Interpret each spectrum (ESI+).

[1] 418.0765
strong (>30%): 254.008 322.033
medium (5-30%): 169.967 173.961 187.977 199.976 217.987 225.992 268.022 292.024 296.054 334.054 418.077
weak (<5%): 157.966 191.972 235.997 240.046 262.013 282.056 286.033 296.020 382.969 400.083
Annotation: Likely iron adduct ion: FeC12H26O12+. RT 99 s.

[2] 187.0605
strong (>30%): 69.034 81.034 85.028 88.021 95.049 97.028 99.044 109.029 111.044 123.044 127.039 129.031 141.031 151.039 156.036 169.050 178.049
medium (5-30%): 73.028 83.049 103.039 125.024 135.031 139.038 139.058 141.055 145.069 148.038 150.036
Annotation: Precursor loses H2O to 169.050, 2 H2O to 151.039, C2H4O2 to 127.039, CH2O2 + H2O to 123.044. Low-mass fragments fit 141.055 C7H9O3+, 127.039 C6H7O3+, 125.024 C6H5O3+, 123.044 C7H7O2+, 111.044 C6H7O2+, 109.029 C6H5O2+, 103.039 C4H7O3+, 99.044 C5H7O2+, 97.028 C5H5O2+, 95.049 C6H7O+, 85.028 C4H5O2+, 83.049 C5H7O+, 81.034 C5H5O+, 73.028 C3H5O2+, 69.034 C4H5O+. RT 98 s.

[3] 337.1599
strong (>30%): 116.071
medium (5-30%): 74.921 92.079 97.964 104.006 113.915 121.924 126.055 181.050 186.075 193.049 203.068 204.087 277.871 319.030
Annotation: Tentative composition C13H25N2O8+. Another ion of the same compound would help confirm this. RT 110 s.
Assigned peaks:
204.087 = C8H14NO5+
193.049 = C10H9O4+
186.075 = C8H12NO4+
181.050 = C9H9O4+
126.055 = C6H8NO2+
116.071 = C5H10NO2+

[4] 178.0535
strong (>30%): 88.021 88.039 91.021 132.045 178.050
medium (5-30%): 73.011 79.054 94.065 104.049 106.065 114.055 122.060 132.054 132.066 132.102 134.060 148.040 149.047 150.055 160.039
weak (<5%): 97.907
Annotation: Low-mass fragments fit 132.066 C5H10NO3+, 114.055 C5H8NO2+, 88.039 C3H6NO2+. RT 110 s.

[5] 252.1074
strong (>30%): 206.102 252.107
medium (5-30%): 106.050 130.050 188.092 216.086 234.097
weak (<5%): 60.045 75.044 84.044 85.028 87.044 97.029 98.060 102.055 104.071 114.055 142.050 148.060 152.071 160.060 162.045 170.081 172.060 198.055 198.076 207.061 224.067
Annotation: [M+H]+ of C9H17NO7; best candidate, uncertain: O=C(O)CCC(NCC(O)C(O)CO)C(=O)O. Likely class: Carboxylic acids and derivatives. RT 97 s.
Assigned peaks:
252.107 = C9H18NO7+ (precursor)
234.097 = C9H16NO6+
216.086 = C9H14NO5+
206.102 = C8H16NO5+
198.076 = C9H12NO4+
188.092 = C8H14NO4+
172.060 = C7H10NO4+
170.081 = C8H12NO3+
160.060 = C6H10NO4+
152.071 = C8H10NO2+
148.060 = C5H10NO4+
142.050 = C6H8NO3+
130.050 = C5H8NO3+
114.055 = C5H8NO2+
106.050 = C3H8NO3+
104.071 = C4H10NO2+
102.055 = C4H8NO2+
98.060 = C5H8NO+
97.029 = C5H5O2+
87.044 = C4H7O2+
85.028 = C4H5O2+
84.044 = C4H6NO+
75.044 = C3H7O2+
60.045 = C2H6NO+
Structure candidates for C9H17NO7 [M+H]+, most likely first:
O=C(O)CCC(NCC(O)C(O)CO)C(=O)O (0.58)
something else (0.42)

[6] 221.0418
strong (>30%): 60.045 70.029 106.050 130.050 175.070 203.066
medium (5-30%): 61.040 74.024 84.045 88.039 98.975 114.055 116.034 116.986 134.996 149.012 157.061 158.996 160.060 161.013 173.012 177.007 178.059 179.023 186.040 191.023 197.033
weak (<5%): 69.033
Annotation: Tentative composition C6H14KO6+. Another ion of the same compound would help confirm this. Some main peaks are unassigned, so the spectrum may be mixed. RT 95 s.

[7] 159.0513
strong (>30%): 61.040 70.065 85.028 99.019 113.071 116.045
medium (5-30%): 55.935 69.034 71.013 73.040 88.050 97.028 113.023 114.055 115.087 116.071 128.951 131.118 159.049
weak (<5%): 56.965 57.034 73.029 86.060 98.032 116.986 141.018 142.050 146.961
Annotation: C4H7N4O3+; most likely C4H6N4O3 as [M+H]+. No structure assigned. RT 101 s.

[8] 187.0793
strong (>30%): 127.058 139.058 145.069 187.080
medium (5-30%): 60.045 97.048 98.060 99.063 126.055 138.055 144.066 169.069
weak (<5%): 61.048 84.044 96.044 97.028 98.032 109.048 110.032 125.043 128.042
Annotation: Ion formula C8H12NO4+; adduct and structure open. The selected precursor is its M+1 isotope peak. RT 111 s.

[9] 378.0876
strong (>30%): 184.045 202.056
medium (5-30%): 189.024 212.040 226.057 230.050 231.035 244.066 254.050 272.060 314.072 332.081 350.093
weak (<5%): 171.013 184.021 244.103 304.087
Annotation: Precursor loses CO to 350.093, CH2O2 to 332.081, CH2O2 + H2O to 314.072, C6H8O6 to 202.056. RT 107 s.

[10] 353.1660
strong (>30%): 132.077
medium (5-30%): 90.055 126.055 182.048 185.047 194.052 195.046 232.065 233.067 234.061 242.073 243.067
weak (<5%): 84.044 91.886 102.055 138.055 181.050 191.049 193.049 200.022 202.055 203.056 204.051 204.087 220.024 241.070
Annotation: Low-mass fragments fit 126.055 C6H8NO2+, 90.055 C3H8NO2+. RT 111 s.

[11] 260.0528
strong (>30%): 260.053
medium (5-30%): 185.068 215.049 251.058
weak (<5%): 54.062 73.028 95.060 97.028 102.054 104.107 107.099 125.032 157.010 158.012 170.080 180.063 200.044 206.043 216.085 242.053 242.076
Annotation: C8H15KNO6+; most likely C8H15NO6 as [M+K]+. No structure assigned. Another ion of the same compound would help confirm this. RT 100 s.
Assigned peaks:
260.053 = C8H15KNO6+ (precursor)
206.043 = C5H13KNO5+
185.068 = C8H11NO4+•
104.107 = C5H14NO+
102.054 = C4H8NO2+
97.028 = C5H5O2+
73.028 = C3H5O2+

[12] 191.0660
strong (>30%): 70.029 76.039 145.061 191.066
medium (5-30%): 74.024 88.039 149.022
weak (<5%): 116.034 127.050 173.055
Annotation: [M+H]+ of C6H10N2O5; best candidate, uncertain: H-ASP(GLY-OH)-OH, NC(CC(=O)NCC(=O)O)C(=O)O. Likely class: Carboxylic acids and derivatives. RT 97 s.
Assigned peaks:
191.066 = C6H11N2O5+ (precursor)
145.061 = C5H9N2O3+
88.039 = C3H6NO2+
76.039 = C2H6NO2+
74.024 = C2H4NO2+
70.029 = C3H4NO+
Structure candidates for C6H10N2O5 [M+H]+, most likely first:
H-ASP(GLY-OH)-OH, NC(CC(=O)NCC(=O)O)C(=O)O (0.55)
NC(CC(=O)O)C(=O)NCC(=O)O (0.08)
something else (0.37)

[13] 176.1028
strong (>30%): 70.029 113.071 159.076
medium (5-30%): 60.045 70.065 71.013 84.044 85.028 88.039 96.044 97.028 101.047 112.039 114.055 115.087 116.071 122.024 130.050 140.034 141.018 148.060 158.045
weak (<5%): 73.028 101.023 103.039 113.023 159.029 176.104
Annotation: Likely Citrulline, NC(=O)NCCCC(N)C(=O)O (C6H13N3O3, [M+H]+). Likely class: Carboxylic acids and derivatives. This scan alone may not settle the call. RT 98 s.
Assigned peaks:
176.104 = C6H14N3O3+ (precursor)
159.076 = C6H11N2O3+
130.050 = C5H8NO3+
116.071 = C5H10NO2+ (*CCCC(N)C(=O)O)
115.087 = C5H11N2O+
114.055 = C5H8NO2+
113.071 = C5H9N2O+
112.039 = C5H6NO2+
97.028 = C5H5O2+
96.044 = C5H6NO+
88.039 = C3H6NO2+
85.028 = C4H5O2+
84.044 = C4H6NO+
71.013 = C3H3O2+
70.065 = C4H8N+
70.029 = C3H4NO+
60.045 = C2H6NO+
Structure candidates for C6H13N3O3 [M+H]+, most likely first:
Citrulline, NC(=O)NCCCC(N)C(=O)O (0.83)
something else (0.17)

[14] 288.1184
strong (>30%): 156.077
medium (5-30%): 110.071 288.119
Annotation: C11H18N3O6+; most likely C11H17N3O6 as [M+H]+. No structure assigned. RT 97 s.
Assigned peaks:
288.119 = C11H18N3O6+ (precursor)
156.077 = C6H10N3O2+
110.071 = C5H8N3+
Structure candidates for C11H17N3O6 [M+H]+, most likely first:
n-ribosylhistidine, NC(Cc1cn(C2OC(CO)C(O)C2O)cn1)C(=O)O (0.22)
something else (0.78)

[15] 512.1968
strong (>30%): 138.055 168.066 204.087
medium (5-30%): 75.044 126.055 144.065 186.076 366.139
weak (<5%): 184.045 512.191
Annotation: Tentatively globo-H, CC(=O)NC1C(O)OC(CO)C(O)C1OC1OC(CO)C(O)C(O)C1OC1OC(C)C(O)C(O)C1O or a related isomer (C20H35NO15, [M+H-H2O]+). Likely class: Organooxygen compounds. RT 106 s.
Assigned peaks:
512.191 = C20H34NO14+ (precursor)
366.139 = C14H24NO10+
204.087 = C8H14NO5+
186.076 = C8H12NO4+
168.066 = C8H10NO3+
144.065 = C6H10NO3+
138.055 = C7H8NO2+
126.055 = C6H8NO2+
75.044 = C3H7O2+
Structure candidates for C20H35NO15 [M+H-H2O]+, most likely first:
globo-H, CC(=O)NC1C(O)OC(CO)C(O)C1OC1OC(CO)C(O)C(O)C1OC1OC(C)C(O)C(O)C1O (0.31)
Glycan Le-X Trisaccharide, CC(=O)NC1C(O)OC(CO)C(OC2OC(CO)C(O)C(O)C2O)C1OC1OC(C)C(O)C(O)C1O (0.08)
Glycan Le-A Trisaccharide, CC(=O)NC1C(O)OC(CO)C(OC2OC(C)C(O)C(O)C2O)C1OC1OC(CO)C(O)C(O)C1O (0.06)
something else (0.55)

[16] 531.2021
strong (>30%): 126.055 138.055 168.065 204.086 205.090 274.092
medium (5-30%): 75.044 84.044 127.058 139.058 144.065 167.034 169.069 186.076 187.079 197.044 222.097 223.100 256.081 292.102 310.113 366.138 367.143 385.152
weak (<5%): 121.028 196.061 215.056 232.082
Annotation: Tentative composition C19H35N2O15+. Likely class: Organooxygen compounds. RT 105 s.
Assigned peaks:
310.113 = C11H20NO9+
292.102 = C11H18NO8+
274.092 = C11H16NO7+
256.081 = C11H14NO6+
232.082 = C9H14NO6+
222.097 = C8H16NO6+
215.056 = C9H11O6+
204.086 = C8H14NO5+
197.044 = C9H9O5+
196.061 = C9H10NO4+
186.076 = C8H12NO4+
168.065 = C8H10NO3+
167.034 = C8H7O4+
144.065 = C6H10NO3+
138.055 = C7H8NO2+
126.055 = C6H8NO2+
121.028 = C7H5O2+
84.044 = C4H6NO+
75.044 = C3H7O2+

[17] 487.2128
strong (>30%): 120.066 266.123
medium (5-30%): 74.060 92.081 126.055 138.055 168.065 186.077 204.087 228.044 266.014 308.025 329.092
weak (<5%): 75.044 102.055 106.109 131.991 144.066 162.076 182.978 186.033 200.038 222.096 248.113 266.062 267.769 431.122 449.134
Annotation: Formula candidates: C18H35N2O13+ 0.44. Low-mass fragments fit 168.065 C8H10NO3+, 138.055 C7H8NO2+, 126.055 C6H8NO2+, 120.066 C4H10NO3+, 74.060 C3H8NO+. RT 111 s.

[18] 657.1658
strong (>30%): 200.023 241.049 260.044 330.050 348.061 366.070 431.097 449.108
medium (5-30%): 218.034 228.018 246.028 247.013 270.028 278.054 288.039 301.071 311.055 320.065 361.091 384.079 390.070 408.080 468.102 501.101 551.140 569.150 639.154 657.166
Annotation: Formula candidates: C20H39N2O18P2+ 0.08. Precursor loses H2O to 639.154. RT 105 s.

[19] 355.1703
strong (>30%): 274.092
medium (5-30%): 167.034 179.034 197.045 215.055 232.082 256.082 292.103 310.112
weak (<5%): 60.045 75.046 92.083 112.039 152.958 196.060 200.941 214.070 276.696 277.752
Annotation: [M+NH4]+ of C13H23NO9; best candidate, uncertain: CCOC1(C(=O)O)CC(O)C(NC(C)=O)C(C(O)C(O)CO)O1. Likely class: Organooxygen compounds. RT 105 s.
Assigned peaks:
310.112 = C11H20NO9+
292.103 = C11H18NO8+
274.092 = C11H16NO7+
256.082 = C11H14NO6+
179.034 = C9H7O4+
167.034 = C8H7O4+
Structure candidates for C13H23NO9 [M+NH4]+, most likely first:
CCOC1(C(=O)O)CC(O)C(NC(C)=O)C(C(O)C(O)CO)O1 (0.52)
CCOC(C(O)CO)C1OC(O)(C(=O)O)CC(O)C1NC(C)=O (0.04)
something else (0.44)

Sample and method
Organism or sample type: Homo sapiens
Material: meconium
Method: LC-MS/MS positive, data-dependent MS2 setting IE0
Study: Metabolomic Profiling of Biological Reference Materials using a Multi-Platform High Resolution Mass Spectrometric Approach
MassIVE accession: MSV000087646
